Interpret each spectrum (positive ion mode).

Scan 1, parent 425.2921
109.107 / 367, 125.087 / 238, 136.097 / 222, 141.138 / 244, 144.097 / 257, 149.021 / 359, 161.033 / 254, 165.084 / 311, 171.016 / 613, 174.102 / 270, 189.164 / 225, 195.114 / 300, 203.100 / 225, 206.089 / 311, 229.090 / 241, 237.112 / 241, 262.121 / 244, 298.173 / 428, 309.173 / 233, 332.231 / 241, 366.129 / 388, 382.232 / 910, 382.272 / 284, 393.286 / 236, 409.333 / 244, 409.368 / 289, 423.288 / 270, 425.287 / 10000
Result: Small ions: 141.138 C8H17N2+, 136.097 C5H14NO3+. Retention 12.0 min.

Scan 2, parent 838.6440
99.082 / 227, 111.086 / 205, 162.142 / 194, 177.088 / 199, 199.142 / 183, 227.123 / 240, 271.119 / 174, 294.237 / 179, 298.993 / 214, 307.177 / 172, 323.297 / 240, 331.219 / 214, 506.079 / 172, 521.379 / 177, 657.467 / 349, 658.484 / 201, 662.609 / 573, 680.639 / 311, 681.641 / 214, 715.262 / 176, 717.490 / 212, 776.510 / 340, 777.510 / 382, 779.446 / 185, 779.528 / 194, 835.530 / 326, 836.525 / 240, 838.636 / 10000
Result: Tentative composition C46H89NNaO10+. This ion alone may not settle the call. Retention 12.0 min.

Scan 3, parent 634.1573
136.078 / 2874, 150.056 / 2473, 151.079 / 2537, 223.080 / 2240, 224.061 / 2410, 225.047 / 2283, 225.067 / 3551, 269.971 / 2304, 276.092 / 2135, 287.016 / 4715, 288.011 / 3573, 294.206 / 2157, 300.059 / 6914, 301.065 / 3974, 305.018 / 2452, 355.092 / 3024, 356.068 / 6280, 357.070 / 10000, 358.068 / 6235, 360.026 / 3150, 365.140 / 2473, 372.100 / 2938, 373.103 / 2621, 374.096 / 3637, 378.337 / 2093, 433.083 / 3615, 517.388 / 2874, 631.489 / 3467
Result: Formula candidates: C32H28NO13+ (score 0.10, explains 87%). Retention 12.5 min.

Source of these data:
Species named by the depositors: Colostethus panamansis
Instrument: maXis
Setting: dorsal skin
Medium: R2A broth
Extract: ethyl acetate
Data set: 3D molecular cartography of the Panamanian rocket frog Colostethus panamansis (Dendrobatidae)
